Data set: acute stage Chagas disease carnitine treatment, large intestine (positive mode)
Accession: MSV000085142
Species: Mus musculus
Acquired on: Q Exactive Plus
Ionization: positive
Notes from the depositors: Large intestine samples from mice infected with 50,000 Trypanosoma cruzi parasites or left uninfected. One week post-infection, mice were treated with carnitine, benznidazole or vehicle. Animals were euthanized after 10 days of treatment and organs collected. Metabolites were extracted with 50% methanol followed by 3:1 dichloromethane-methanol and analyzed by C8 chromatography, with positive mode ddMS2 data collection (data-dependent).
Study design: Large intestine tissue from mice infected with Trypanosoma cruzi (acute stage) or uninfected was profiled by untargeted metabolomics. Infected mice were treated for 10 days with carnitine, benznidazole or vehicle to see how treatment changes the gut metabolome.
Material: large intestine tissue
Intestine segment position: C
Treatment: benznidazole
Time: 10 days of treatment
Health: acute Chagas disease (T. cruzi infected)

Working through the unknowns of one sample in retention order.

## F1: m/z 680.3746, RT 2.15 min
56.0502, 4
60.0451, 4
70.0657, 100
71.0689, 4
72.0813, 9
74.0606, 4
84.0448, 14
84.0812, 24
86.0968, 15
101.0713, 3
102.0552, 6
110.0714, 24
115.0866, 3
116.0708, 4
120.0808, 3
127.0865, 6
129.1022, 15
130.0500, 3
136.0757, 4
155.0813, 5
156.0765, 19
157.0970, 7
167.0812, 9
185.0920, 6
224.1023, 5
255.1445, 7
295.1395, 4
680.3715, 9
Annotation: Ion formula probably C30H50N9O9+. (p = 0.67).
Fragment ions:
  56.0502 = C3H6N+
  60.0451 = C2H6NO+
  70.0657 = C4H8N+
  72.0813 = C4H10N+
  74.0606 = C3H8NO+
  84.0448 = C4H6NO+
  84.0812 = C5H10N+
  86.0968 = C5H12N+
  102.0552 = C4H8NO2+
  110.0714 = C5H8N3+
  116.0708 = C5H10NO2+
  127.0865 = C6H11N2O+
  129.1022 = C6H13N2O+
  155.0813 = C7H11N2O2+
  156.0765 = C6H10N3O2+
  157.0970 = C7H13N2O2+
  167.0812 = C8H11N2O2+
  185.0920 = C8H13N2O3+
  680.3715 = C30H50N9O9+ (precursor)

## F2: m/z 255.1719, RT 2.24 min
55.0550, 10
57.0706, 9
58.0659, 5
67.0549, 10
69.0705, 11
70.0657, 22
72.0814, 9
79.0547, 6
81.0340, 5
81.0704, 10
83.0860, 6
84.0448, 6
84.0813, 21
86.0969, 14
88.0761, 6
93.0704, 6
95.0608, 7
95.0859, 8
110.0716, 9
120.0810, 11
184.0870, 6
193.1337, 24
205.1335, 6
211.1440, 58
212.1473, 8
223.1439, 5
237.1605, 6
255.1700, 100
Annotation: Precursor loses H2O to 237.1605. By mass alone: 120.0810 C8H10N+, 95.0859 C7H11+, 95.0608 C5H7N2+, 93.0704 C7H9+, 88.0761 C4H10NO+, 86.0969 C5H12N+, 84.0813 C5H10N+, 84.0448 C4H6NO+, 83.0860 C6H11+, 81.0704 C6H9+, 81.0340 C5H5O+, 79.0547 C6H7+, 72.0814 C4H10N+, 70.0657 C4H8N+, 69.0705 C5H9+, 67.0549 C5H7+, 58.0659 C3H8N+, 57.0706 C4H9+, 55.0550 C4H7+.

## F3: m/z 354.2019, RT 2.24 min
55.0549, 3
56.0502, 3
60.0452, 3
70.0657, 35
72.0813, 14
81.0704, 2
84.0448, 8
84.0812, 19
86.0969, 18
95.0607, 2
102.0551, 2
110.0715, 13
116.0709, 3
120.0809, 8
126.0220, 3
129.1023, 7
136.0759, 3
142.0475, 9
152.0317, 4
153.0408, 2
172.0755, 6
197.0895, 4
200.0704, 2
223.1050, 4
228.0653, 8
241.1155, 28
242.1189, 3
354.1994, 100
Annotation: Likely formula C15H29N3O5 ([M+Na]+, ion C15H29N3NaO5+). (p = 0.90).
Fragment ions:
  55.0549 = C4H7+
  56.0502 = C3H6N+
  60.0452 = C2H6NO+
  70.0657 = C4H8N+
  72.0813 = C4H10N+
  81.0704 = C6H9+
  84.0448 = C4H6NO+
  84.0812 = C5H10N+
  86.0969 = C5H12N+
  95.0607 = C5H7N2+
  102.0551 = C4H8NO2+
  110.0715 = C5H8N3+
  116.0709 = C5H10NO2+
  120.0809 = C8H10N+
  129.1023 = C6H13N2O+
  136.0759 = C8H10NO+
  142.0475 = C4H9NNaO3+
  152.0317 = C5H7NNaO3+
  172.0755 = C11H10NO+
  197.0895 = C7H14N2NaO3+
  223.1050 = C9H16N2NaO3+
  241.1155 = C9H18N2NaO4+
  354.1994 = C15H29N3NaO5+ (precursor)

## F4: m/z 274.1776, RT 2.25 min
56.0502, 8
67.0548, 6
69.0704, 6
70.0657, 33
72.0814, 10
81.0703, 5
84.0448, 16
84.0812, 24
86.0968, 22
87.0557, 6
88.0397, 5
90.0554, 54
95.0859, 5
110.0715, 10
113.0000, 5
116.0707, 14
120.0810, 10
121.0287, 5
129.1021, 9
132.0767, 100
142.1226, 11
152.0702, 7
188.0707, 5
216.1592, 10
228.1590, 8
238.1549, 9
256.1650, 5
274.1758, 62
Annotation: Candidate ion formulas, none certain: C12H24N3O4+ 0.53. If right, neutral C12H23N3O4, [M+H]+. Under C12H24N3O4+: main product ions: 256.1650 C12H22N3O3+, 238.1549 C12H20N3O2+, 216.1592 C11H22NO3+, 142.1226 C8H16NO+, 132.0767 C4H10N3O2+, 129.1021 C6H13N2O+, 121.0287 C7H5O2+, 120.0810 C8H10N+, 116.0707 C5H10NO2+, 110.0715 C5H8N3+, 95.0859 C7H11+, 90.0554 C3H8NO2+, 88.0397 C3H6NO2+, 87.0557 C3H7N2O+, 86.0968 C5H12N+, 84.0812 C5H10N+, 84.0448 C4H6NO+, 81.0703 C6H9+, 72.0814 C4H10N+, 70.0657 C4H8N+, 69.0704 C5H9+, 67.0548 C5H7+, 56.0502 C3H6N+.

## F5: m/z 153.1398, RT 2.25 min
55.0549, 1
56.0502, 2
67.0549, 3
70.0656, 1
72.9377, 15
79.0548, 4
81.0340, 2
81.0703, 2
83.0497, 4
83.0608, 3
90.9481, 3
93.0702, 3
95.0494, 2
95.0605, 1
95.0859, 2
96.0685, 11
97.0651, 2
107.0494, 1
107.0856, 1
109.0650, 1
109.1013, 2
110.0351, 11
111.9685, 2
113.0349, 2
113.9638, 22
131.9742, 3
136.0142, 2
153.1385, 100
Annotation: By mass alone: 109.1013 C8H13+, 107.0856 C8H11+, 95.0859 C7H11+, 95.0605 C5H7N2+, 93.0702 C7H9+, 83.0608 C4H7N2+, 81.0703 C6H9+, 79.0548 C6H7+, 70.0656 C4H8N+, 67.0549 C5H7+, 56.0502 C3H6N+, 55.0549 C4H7+.

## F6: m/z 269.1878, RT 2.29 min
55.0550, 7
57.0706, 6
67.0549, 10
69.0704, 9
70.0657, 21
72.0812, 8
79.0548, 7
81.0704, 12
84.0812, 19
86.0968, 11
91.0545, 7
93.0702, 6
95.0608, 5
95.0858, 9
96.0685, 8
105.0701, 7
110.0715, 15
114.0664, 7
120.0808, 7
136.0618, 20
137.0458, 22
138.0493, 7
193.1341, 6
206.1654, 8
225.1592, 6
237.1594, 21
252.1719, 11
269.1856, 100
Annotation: By mass alone: 120.0808 C8H10N+, 105.0701 C8H9+, 95.0858 C7H11+, 95.0608 C5H7N2+, 93.0702 C7H9+, 91.0545 C7H7+, 86.0968 C5H12N+, 84.0812 C5H10N+, 81.0704 C6H9+, 79.0548 C6H7+, 72.0812 C4H10N+, 70.0657 C4H8N+, 69.0704 C5H9+, 67.0549 C5H7+, 57.0706 C4H9+, 55.0550 C4H7+.

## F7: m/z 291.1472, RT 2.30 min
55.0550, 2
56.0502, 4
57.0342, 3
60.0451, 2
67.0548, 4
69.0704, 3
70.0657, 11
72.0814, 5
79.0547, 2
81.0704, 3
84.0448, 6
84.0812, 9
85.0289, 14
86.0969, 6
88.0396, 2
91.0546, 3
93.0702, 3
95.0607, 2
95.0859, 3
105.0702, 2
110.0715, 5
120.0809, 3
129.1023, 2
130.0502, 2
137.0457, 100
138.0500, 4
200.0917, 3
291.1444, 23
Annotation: By mass alone: 110.0715 C5H8N3+, 86.0969 C5H12N+, 85.0289 C4H5O2+, 84.0812 C5H10N+, 84.0448 C4H6NO+, 72.0814 C4H10N+, 70.0657 C4H8N+.

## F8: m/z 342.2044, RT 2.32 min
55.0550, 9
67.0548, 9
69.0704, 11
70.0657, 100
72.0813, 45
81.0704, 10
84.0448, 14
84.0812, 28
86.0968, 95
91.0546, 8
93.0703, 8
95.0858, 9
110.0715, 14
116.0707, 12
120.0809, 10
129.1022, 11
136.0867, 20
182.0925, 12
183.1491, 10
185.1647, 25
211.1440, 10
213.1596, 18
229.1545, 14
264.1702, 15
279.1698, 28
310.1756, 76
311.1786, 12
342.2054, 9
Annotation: By mass alone: 136.0867 C7H10N3+, 120.0809 C8H10N+, 116.0707 C5H10NO2+, 110.0715 C5H8N3+, 95.0858 C7H11+, 93.0703 C7H9+, 91.0546 C7H7+, 86.0968 C5H12N+, 84.0812 C5H10N+, 84.0448 C4H6NO+, 81.0704 C6H9+, 72.0813 C4H10N+, 70.0657 C4H8N+, 69.0704 C5H9+, 67.0548 C5H7+, 55.0550 C4H7+.

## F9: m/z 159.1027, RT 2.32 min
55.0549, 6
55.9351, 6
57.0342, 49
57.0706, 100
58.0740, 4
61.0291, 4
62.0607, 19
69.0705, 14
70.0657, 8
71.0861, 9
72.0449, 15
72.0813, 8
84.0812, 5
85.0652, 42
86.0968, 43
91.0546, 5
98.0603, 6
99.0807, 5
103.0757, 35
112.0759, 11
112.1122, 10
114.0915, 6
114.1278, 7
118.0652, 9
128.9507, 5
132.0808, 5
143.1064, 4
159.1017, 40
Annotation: By mass alone: 118.0652 C8H8N+, 103.0757 C5H11O2+, 85.0652 C5H9O+, 71.0861 C5H11+, 69.0705 C5H9+, 57.0706 C4H9+, 57.0342 C3H5O+, 55.0549 C4H7+.

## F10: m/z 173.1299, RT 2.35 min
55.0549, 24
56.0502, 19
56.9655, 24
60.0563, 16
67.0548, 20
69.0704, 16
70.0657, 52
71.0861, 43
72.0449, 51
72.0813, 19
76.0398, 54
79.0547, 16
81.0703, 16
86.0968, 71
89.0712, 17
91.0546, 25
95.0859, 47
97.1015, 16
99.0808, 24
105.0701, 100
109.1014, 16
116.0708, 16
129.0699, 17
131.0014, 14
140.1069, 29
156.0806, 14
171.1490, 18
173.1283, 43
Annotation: By mass alone: 116.0708 C5H10NO2+, 109.1014 C8H13+, 99.0808 C6H11O+, 97.1015 C7H13+, 95.0859 C7H11+, 89.0712 C3H9N2O+, 86.0968 C5H12N+, 81.0703 C6H9+, 79.0547 C6H7+, 76.0398 C2H6NO2+, 72.0813 C4H10N+, 72.0449 C3H6NO+, 71.0861 C5H11+, 70.0657 C4H8N+, 69.0704 C5H9+, 67.0548 C5H7+, 56.0502 C3H6N+, 55.0549 C4H7+.

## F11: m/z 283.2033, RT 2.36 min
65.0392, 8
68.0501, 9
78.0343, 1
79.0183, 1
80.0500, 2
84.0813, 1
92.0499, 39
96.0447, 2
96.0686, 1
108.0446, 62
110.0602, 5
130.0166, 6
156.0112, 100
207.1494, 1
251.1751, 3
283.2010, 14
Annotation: By mass alone: 110.0602 C6H8NO+, 108.0446 C6H6NO+, 92.0499 C6H6N+, 68.0501 C4H6N+, 65.0392 C5H5+.

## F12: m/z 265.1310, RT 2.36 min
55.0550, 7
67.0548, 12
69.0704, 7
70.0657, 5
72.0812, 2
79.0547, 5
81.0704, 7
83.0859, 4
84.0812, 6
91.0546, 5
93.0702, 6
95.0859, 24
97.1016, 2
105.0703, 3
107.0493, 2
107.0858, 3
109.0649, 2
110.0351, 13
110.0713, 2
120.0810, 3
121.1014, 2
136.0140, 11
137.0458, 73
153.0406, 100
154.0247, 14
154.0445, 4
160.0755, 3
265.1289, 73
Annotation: By mass alone: 110.0351 C4H4N3O+, 95.0859 C7H11+, 93.0702 C7H9+, 84.0812 C5H10N+, 81.0704 C6H9+, 79.0547 C6H7+, 70.0657 C4H8N+, 69.0704 C5H9+, 67.0548 C5H7+, 55.0550 C4H7+. Candidate ion formulas, none certain: C12H17N4O3+ 0.13.

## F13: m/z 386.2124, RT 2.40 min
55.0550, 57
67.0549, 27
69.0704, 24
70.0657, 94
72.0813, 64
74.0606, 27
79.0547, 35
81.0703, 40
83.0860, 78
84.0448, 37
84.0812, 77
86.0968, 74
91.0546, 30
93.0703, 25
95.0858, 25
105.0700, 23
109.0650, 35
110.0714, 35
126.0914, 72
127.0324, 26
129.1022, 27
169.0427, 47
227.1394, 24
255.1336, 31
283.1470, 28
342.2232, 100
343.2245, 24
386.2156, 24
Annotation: Precursor loses CO2 to 342.2232. By mass alone: 110.0714 C5H8N3+, 109.0650 C7H9O+, 105.0700 C8H9+, 95.0858 C7H11+, 93.0703 C7H9+, 91.0546 C7H7+, 86.0968 C5H12N+, 84.0812 C5H10N+, 84.0448 C4H6NO+, 83.0860 C6H11+, 81.0703 C6H9+, 79.0547 C6H7+, 74.0606 C3H8NO+, 72.0813 C4H10N+, 70.0657 C4H8N+, 69.0704 C5H9+, 67.0549 C5H7+, 55.0550 C4H7+.

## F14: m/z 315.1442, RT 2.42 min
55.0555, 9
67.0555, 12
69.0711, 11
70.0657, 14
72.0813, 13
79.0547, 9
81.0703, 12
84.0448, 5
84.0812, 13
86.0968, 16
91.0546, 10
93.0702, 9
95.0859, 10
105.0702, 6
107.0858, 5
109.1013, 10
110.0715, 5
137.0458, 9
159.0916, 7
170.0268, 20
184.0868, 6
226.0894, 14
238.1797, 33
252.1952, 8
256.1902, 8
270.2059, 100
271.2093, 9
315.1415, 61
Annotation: By mass alone: 159.0916 C10H11N2+, 110.0715 C5H8N3+, 109.1013 C8H13+, 107.0858 C8H11+, 105.0702 C8H9+, 95.0859 C7H11+, 93.0702 C7H9+, 91.0546 C7H7+, 86.0968 C5H12N+, 84.0812 C5H10N+, 84.0448 C4H6NO+, 81.0703 C6H9+, 79.0547 C6H7+, 72.0813 C4H10N+, 70.0657 C4H8N+.

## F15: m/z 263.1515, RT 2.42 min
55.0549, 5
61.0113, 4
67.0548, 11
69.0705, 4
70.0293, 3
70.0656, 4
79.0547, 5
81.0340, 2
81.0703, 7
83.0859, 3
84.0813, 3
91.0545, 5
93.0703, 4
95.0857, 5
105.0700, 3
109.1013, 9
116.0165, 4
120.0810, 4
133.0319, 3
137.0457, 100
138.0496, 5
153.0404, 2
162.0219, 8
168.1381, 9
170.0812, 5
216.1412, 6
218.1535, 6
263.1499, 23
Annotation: By mass alone: 109.1013 C8H13+, 95.0857 C7H11+, 91.0545 C7H7+, 81.0703 C6H9+, 67.0548 C5H7+.

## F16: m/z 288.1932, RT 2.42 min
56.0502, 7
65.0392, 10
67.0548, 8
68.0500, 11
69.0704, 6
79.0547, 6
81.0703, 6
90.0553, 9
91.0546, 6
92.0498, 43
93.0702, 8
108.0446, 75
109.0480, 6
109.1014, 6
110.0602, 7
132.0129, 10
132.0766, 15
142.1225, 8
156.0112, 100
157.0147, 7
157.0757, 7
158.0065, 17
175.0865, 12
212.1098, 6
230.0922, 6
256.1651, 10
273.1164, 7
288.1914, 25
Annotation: By mass alone: 109.1014 C8H13+, 93.0702 C7H9+, 92.0498 C6H6N+, 91.0546 C7H7+, 90.0553 C3H8NO2+, 81.0703 C6H9+, 79.0547 C6H7+, 69.0704 C5H9+, 68.0500 C4H6N+, 67.0548 C5H7+, 65.0392 C5H5+, 56.0502 C3H6N+.

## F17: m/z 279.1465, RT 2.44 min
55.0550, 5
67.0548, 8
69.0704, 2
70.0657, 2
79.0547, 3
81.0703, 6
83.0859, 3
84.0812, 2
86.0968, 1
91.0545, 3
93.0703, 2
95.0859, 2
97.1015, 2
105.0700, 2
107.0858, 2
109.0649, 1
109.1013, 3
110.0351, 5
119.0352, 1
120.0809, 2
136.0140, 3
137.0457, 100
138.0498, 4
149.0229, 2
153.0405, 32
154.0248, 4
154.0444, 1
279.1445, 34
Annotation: By mass alone: 110.0351 C4H4N3O+, 81.0703 C6H9+, 67.0548 C5H7+, 55.0550 C4H7+.

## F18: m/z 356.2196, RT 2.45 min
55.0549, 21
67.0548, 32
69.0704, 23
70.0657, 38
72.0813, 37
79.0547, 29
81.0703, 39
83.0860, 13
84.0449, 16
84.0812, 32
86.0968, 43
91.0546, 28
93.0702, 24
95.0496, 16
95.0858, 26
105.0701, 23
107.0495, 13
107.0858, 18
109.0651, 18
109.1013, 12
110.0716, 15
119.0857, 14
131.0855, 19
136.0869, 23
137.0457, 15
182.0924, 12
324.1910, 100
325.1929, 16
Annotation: Ion formula probably C20H31NNaO3+. This ion alone may not settle the call. (p = 0.85).
Fragment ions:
  55.0549 = C4H7+
  67.0548 = C5H7+
  69.0704 = C5H9+
  70.0657 = C4H8N+
  72.0813 = C4H10N+
  79.0547 = C6H7+
  81.0703 = C6H9+
  83.0860 = C6H11+
  84.0449 = C4H6NO+
  84.0812 = C5H10N+
  86.0968 = C5H12N+
  91.0546 = C7H7+
  93.0702 = C7H9+
  95.0496 = C6H7O+
  95.0858 = C7H11+
  105.0701 = C8H9+
  107.0495 = C7H7O+
  107.0858 = C8H11+
  109.0651 = C7H9O+
  109.1013 = C8H13+
  119.0857 = C9H11+
  131.0855 = C10H11+

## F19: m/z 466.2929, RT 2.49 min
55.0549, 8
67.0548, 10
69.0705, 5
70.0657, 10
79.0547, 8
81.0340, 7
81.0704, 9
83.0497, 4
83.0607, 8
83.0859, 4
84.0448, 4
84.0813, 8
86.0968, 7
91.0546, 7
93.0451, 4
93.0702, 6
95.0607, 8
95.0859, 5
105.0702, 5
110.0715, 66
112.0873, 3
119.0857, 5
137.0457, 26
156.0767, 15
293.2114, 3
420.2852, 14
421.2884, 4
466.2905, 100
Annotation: Ion formula probably C24H40N3O6+. (p = 0.87).
Fragment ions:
  55.0549 = C4H7+
  67.0548 = C5H7+
  69.0705 = C5H9+
  70.0657 = C4H8N+
  79.0547 = C6H7+
  81.0340 = C5H5O+
  81.0704 = C6H9+
  83.0497 = C5H7O+
  83.0607 = C4H7N2+
  83.0859 = C6H11+
  84.0448 = C4H6NO+
  84.0813 = C5H10N+
  86.0968 = C5H12N+
  91.0546 = C7H7+
  93.0451 = C5H5N2+
  93.0702 = C7H9+
  95.0607 = C5H7N2+
  95.0859 = C7H11+
  105.0702 = C8H9+
  110.0715 = C5H8N3+
  112.0873 = C5H10N3+
  119.0857 = C9H11+
  137.0457 = C4H9O5+
  156.0767 = C6H10N3O2+
  293.2114 = C18H29O3+
  420.2852 = C23H38N3O4+ (loss of CH2O2)
  466.2905 = C24H40N3O6+ (precursor)
